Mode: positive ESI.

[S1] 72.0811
53.039:17
55.018:28
55.055:737 "C4H7+ loss of NH3"
56.050:30 "C3H6N+ loss of CH4"
56.058:31
57.058:198
72.081:999 "precursor"
Result: Tentative composition C4H10N+. Possibly formed in the source. It comes off at 2.5 min.

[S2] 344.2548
69.070:47 "C5H9+"
70.065:64 "C4H8N+"
72.081:498 "C4H10N+"
81.070:40
84.081:73 "C5H10N+"
85.029:74 "C4H5O2+"
86.097:999 "C5H12N+"
87.100:59
95.086:62 "C7H11+"
119.086:41 "C9H11+"
120.081:43 "C8H10N+"
122.060:107 "C7H8NO+"
125.097:39
132.102:57 "C6H14NO2+"
137.060:40
137.097:32
140.071:242 "C7H10NO2+"
146.061:36
172.040:146
185.165:709 "C10H21N2O+"
186.169:97
187.145:32
204.066:546
205.069:40
206.082:107
213.160:270 "C11H21N2O2+"
214.164:31
231.170:51 "C11H23N2O3+"
Result: [M+H]+ of C17H33N3O4; a weak lead is Val-Leu-Ile, CCC(C)C(NC(=O)C(CC(C)C)NC(=O)C(N)C(C)C)C(=O)O or something close to it. It comes off at 2.5 min.
Ranked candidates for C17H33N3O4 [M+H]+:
Val-Ile-Ile, CCC(C)C(NC(=O)C(NC(=O)C(N)C(C)C)C(C)CC)C(=O)O 0.06
Val-Ile-Leu, CCC(C)C(NC(=O)C(N)C(C)C)C(=O)NC(CC(C)C)C(=O)O 0.04
Val-Leu-Ile, CCC(C)C(NC(=O)C(CC(C)C)NC(=O)C(N)C(C)C)C(=O)O 0.03
not listed 0.87

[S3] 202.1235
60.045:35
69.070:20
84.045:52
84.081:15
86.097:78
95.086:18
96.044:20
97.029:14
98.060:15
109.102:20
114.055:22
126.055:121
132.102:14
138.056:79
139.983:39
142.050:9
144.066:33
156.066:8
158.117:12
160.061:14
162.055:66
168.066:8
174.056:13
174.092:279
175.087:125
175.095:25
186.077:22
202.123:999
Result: Ion C13H16NO+, likely [M+H]+ of C13H15NO; structure open. It comes off at 2.5 min.

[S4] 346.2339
69.070:36
72.081:20
74.060:235 "C3H8NO+"
86.097:999 "C5H12N+"
87.100:65
125.108:20
132.102:102 "C6H14NO2+"
142.123:205 "C8H16NO+"
152.107:41 "C9H14NO+"
169.134:38
187.145:457 "C9H19N2O2+"
188.148:50
197.129:57 "C10H17N2O2+"
215.139:351 "C10H19N2O3+"
216.143:41
233.150:329 "C10H21N2O4+"
234.153:33
328.224:24
Result: [M+H]+ of C16H31N3O5; a weak lead is Thr-Leu-Ile, CCC(C)C(NC(=O)C(CC(C)C)NC(=O)C(N)C(C)O)C(=O)O or something close to it. Likely class: Polypeptides. It comes off at 2.2 min.
Ranked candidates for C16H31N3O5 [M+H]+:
Thr-Ile-Ile, CCC(C)C(NC(=O)C(NC(=O)C(N)C(C)O)C(C)CC)C(=O)O 0.13
Thr-Ile-Leu, CCC(C)C(NC(=O)C(N)C(C)O)C(=O)NC(CC(C)C)C(=O)O 0.07
Thr-Leu-Ile, CCC(C)C(NC(=O)C(CC(C)C)NC(=O)C(N)C(C)O)C(=O)O 0.05
not listed 0.75

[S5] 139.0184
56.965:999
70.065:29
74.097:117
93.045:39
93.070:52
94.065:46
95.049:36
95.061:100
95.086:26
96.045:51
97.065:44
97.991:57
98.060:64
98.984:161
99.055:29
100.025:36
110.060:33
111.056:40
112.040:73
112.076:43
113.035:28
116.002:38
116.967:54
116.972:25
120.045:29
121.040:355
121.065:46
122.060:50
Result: Likely inorganic or metal-containing ion. This scan alone may not settle the call. It comes off at 2.2 min.

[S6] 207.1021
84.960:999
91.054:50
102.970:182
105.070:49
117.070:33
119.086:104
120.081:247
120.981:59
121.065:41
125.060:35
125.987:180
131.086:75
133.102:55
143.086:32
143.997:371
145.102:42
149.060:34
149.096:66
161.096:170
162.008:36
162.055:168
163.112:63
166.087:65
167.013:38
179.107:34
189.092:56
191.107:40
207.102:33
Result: Losses from the precursor: CH2O2 to 161.096. Low-mass fragments fit 163.112 C11H15O+, 149.096 C10H13O+, 133.102 C10H13+, 131.086 C10H11+, 119.086 C9H11+, 91.054 C7H7+. It comes off at 2.3 min.

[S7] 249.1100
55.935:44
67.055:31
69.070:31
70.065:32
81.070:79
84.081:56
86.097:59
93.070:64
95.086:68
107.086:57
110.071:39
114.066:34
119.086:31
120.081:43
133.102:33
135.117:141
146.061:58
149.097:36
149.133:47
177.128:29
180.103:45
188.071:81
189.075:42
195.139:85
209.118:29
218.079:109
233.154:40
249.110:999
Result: Low-mass fragments fit 149.133 C11H17+, 149.097 C10H13O+, 135.117 C10H15+, 133.102 C10H13+, 120.081 C8H10N+, 119.086 C9H11+, 114.066 C4H8N3O+, 110.071 C5H8N3+, 107.086 C8H11+, 95.086 C7H11+, 93.070 C7H9+, 86.097 C5H12N+, 84.081 C5H10N+, 81.070 C6H9+, 70.065 C4H8N+, 69.070 C5H9+, 67.055 C5H7+. It comes off at 2.2 min.

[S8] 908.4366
60.045:184 "C2H6NO+"
70.065:999 "C4H8N+"
72.081:366 "C4H10N+"
84.045:170 "C4H6NO+"
101.071:262 "C4H9N2O+"
102.055:80 "C4H8NO2+"
118.087:71 "C5H12NO2+"
136.076:484 "C8H10NO+"
159.113:81 "C7H15N2O2+"
181.061:294 "C8H9N2O3+"
181.098:109 "C9H13N2O2+"
183.113:233 "C9H15N2O2+"
199.072:78
228.134:716 "C10H18N3O3+"
229.119:504 "C10H17N2O4+"
233.129:710 "C13H17N2O2+"
234.132:97
246.145:307 "C10H20N3O4+"
250.082:153 "C11H12N3O4+"
261.124:361 "C14H17N2O3+"
268.093:102 "C11H14N3O5+"
278.150:73 "C14H20N3O3+"
286.104:207 "C11H16N3O6+"
292.129:145 "C14H18N3O4+"
389.182:350
390.187:75
506.263:476
507.266:137
Result: Tentative composition C40H62N9O15+. It comes off at 2.2 min.

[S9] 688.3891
70.065:97 "C4H8N+"
72.081:300 "C4H10N+"
84.045:70 "C4H6NO+"
86.097:999 "C5H12N+"
87.100:52
101.071:72 "C4H9N2O+"
102.055:28
116.071:29
131.118:284 "C6H15N2O+"
132.102:34
159.113:53 "C7H15N2O2+"
185.165:40
187.108:31
199.072:71 "C8H11N2O4+"
208.097:61 "C11H14NO3+"
213.124:148 "C10H17N2O3+"
213.160:27
217.082:33
225.124:113 "C11H17N2O3+"
231.171:35
241.082:36
242.150:324 "C11H20N3O3+"
243.154:30
258.109:66 "C10H16N3O5+"
298.140:80 "C13H20N3O5+"
316.151:32
327.130:42
371.193:73
Result: Ion C30H54N7O11+, likely [M+H]+ of C30H53N7O11; structure open. It comes off at 2.3 min.

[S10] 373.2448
69.070:28
70.065:57 "C4H8N+"
72.081:49 "C4H10N+"
84.045:48 "C4H6NO+"
84.081:46 "C5H10N+"
86.097:999 "C5H12N+"
87.100:51
102.055:22
110.072:32
120.081:38
129.066:23
131.118:71 "C6H15N2O+"
132.102:158 "C6H14NO2+"
143.118:91 "C7H15N2O+"
157.134:318 "C8H17N2O+"
158.137:28
185.129:92 "C9H17N2O2+"
189.124:80 "C8H17N2O3+"
196.145:47 "C10H18N3O+"
197.129:124 "C10H17N2O2+"
214.155:29
215.139:109 "C10H19N2O3+"
225.124:43 "C11H17N2O3+"
242.150:142 "C11H20N3O3+"
243.134:103 "C11H19N2O4+"
341.111:20
355.234:26
Result: [M+H]+ of C17H32N4O5; a weak lead is Gln-Leu-Ile, CCC(C)C(NC(=O)C(CC(C)C)NC(=O)C(N)CCC(N)=O)C(=O)O or something close to it. Likely class: Carboxylic acids and derivatives. It comes off at 2.2 min.

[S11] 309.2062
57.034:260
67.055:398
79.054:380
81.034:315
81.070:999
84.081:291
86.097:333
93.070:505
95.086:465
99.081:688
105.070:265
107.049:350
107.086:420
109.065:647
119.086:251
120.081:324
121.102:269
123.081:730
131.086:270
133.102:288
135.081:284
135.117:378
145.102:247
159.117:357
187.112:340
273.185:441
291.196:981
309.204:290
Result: Losses from the precursor: H2O to 291.196, 2 H2O to 273.185. Low-mass fragments fit 159.117 C12H15+, 145.102 C11H13+, 135.117 C10H15+, 135.081 C9H11O+, 133.102 C10H13+, 131.086 C10H11+, 123.081 C8H11O+, 121.102 C9H13+, 120.081 C8H10N+, 119.086 C9H11+, 109.065 C7H9O+, 107.086 C8H11+, 107.049 C7H7O+, 105.070 C8H9+, 99.081 C6H11O+, 95.086 C7H11+, 93.070 C7H9+, 86.097 C5H12N+, 84.081 C5H10N+, 81.070 C6H9+, 81.034 C5H5O+, 79.054 C6H7+, 67.055 C5H7+, 57.034 C3H5O+. It comes off at 2.5 min.

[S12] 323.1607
84.081:25
86.097:39
124.076:205 "C7H10NO+"
126.092:35
136.076:104 "C8H10NO+"
164.071:999 "C9H10NO2+"
165.074:96
182.082:750 "C9H12NO3+"
183.085:80
Result: Tentative composition C16H23N2O5+. It comes off at 2.3 min.

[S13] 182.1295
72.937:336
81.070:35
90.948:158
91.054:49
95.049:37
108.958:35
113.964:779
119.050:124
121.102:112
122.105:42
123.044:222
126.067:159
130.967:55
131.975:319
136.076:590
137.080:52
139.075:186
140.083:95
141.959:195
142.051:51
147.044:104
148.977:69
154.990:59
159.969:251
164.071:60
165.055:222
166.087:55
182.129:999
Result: Tentative composition C9H16N3O+. This scan alone may not settle the call. Some main peaks are unassigned, so the spectrum may be mixed. It comes off at 2.2 min.

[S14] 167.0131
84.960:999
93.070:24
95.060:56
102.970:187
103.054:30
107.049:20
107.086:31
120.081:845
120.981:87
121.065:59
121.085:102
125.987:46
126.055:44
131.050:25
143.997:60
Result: Reads as calcium adduct ion (CaC5H7N2O2+). This scan alone may not settle the call. It comes off at 2.3 min.

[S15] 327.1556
70.065:295 "C4H8N+"
72.081:155 "C4H10N+"
84.081:227 "C5H10N+"
86.097:370 "C5H12N+"
95.086:61 "C7H11+"
105.070:83 "C8H9+"
110.072:154
114.066:94
116.071:109 "C5H10NO2+"
120.081:124 "C8H10N+"
126.092:58 "C7H12NO+"
130.087:82 "C6H12NO2+"
166.050:92 "C8H8NO3+"
169.134:82 "C9H17N2O+"
178.123:242 "C11H16NO+"
222.113:471 "C12H16NO3+"
223.117:74
224.128:343 "C12H18NO3+"
229.155:63 "C11H21N2O3+ loss of C4H2O3"
249.123:205 "C13H17N2O3+ loss of C2H6O3"
250.108:999 "C13H16NO4+ loss of C2H7NO2"
251.111:149
264.123:235 "C14H18NO4+ loss of CH5NO2"
267.134:372 "C13H19N2O4+ loss of C2H4O2"
274.108:392 "C15H16NO4+ loss of 2 H2O + NH3"
275.111:62
292.118:780 "C15H18NO5+ loss of H2O + NH3"
293.121:146
Result: Tentative composition C15H23N2O6+. It comes off at 2.3 min.

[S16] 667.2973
70.065:343 "C4H8N+"
72.081:216 "C4H10N+"
84.045:57 "C4H6NO+"
84.081:67 "C5H10N+"
86.097:535 "C5H12N+"
110.072:71 "C5H8N3+"
120.081:158 "C8H10N+"
122.060:74 "C7H8NO+"
136.076:196 "C8H10NO+"
140.071:398 "C7H10NO2+"
147.077:64 "C5H11N2O3+"
148.076:381 "C9H10NO+"
185.165:97 "C10H21N2O+"
187.108:59 "C8H15N2O3+"
194.082:64 "C10H12NO3+"
213.160:160 "C11H21N2O2+"
244.130:230 "C10H18N3O4+"
287.139:290 "C16H19N2O3+"
288.143:60
305.150:999 "C16H21N2O4+"
306.153:188
327.134:237 "C18H19N2O4+"
341.150:138 "C19H21N2O4+"
367.129:82 "C20H19N2O5+"
482.229:329 "C26H32N3O6+"
483.233:96
508.210:59 "C27H30N3O7+"
591.283:55 "C32H39N4O7+ loss of C2H4O3"
Result: Ion C34H43N4O10+, likely [M+H]+ of C34H42N4O10; structure open. It comes off at 2.5 min.
Ranked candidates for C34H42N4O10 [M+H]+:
COC(=O)C1C(=O)c2c([nH]c(CC3NC(=O)C(C)=C3CCO)c2C)C1c1[nH]c(CC2NC(=O)C(C(O)CO)=C2C)c(C)c1CCC(=O)O (in silico) 0.07
Cc1c(C=O)[nH]c(Cc2[nH]c3c(c2C)C(=O)C(C(=O)O)C3c2[nH]c(CC3NC(=O)C(C(O)CO)C3C)c(C)c2CCC(=O)O)c1CCO (in silico) 0.03
not listed 0.90

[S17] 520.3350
70.065:170
72.081:99
84.081:28
86.097:263
87.044:99 "C4H7O2+"
89.060:999 "C4H9O2+"
90.063:45
110.072:33
120.081:76
130.087:26
131.071:34
133.086:597 "C6H13O3+"
134.090:44
136.076:33
157.134:44
169.134:25
177.113:147 "C8H17O4+"
185.129:46
221.139:21
234.124:32
503.306:27
Result: Tentative composition C22H50NO12+. It comes off at 2.3 min.

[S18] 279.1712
55.055:36
67.055:29
69.070:43 "C5H9+"
72.081:407 "C4H10N+"
79.054:31
81.070:52 "C6H9+"
84.081:144 "C5H10N+"
86.097:375 "C5H12N+"
91.054:31
93.070:43 "C7H9+"
95.086:54 "C7H11+"
105.070:33
114.066:29
119.086:43 "C9H11+"
120.081:999 "C8H10N+"
121.085:83
132.102:168 "C6H14NO2+"
149.024:74 "C8H5O3+"
152.057:82
175.124:43 "C11H15N2+"
180.102:303 "C10H14NO2+ loss of C5H9NO"
181.105:33
193.134:37
201.124:52 "C9H17N2O3+ loss of C6H6"
218.154:34
235.108:37
235.144:33
279.170:57 "precursor"
Result: Ion C15H23N2O3+, likely [M+H]+ of C15H22N2O3; structure open. Likely class: Carboxylic acids and derivatives. It comes off at 2.4 min.

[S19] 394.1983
69.070:24
70.066:145 "C4H8N+"
72.081:99 "C4H10N+"
81.070:33
84.081:82 "C5H10N+"
86.097:999 "C5H12N+"
87.100:51
88.039:26
104.053:51
110.072:48 "C5H8N3+"
116.071:26
120.081:340 "C8H10N+"
121.084:33
123.117:55 "C9H15+"
126.022:26
129.103:52 "C6H13N2O+"
130.087:37
136.076:32
156.077:28
157.134:46 "C8H17N2O+"
166.087:263 "C9H12NO2+"
183.113:168 "C9H15N2O2+"
201.124:199 "C9H17N2O3+"
229.119:230 "C10H17N2O4+"
235.108:53 "C12H15N2O3+"
246.077:41 "C13H12NO4+"
263.139:42 "C14H19N2O3+"
281.114:113 "C13H17N2O5+"
Result: Ion C19H28N3O6+, likely [M+H]+ of C19H27N3O6; structure open. It comes off at 2.4 min.
Ranked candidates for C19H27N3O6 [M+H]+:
Ile-Asp-Phe, CCC(C)C(N)C(=O)NC(CC(=O)O)C(=O)NC(Cc1ccccc1)C(=O)O 0.30
Leu-Asp-Phe, CC(C)CC(N)C(=O)NC(CC(=O)O)C(=O)NC(Cc1ccccc1)C(=O)O 0.12
not listed 0.58

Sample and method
Organism or sample type: Mus musculus
MS platform: Q-Exactive
Sample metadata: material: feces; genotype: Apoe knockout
Dataset: ApoEKO IHC mousegut
Accession: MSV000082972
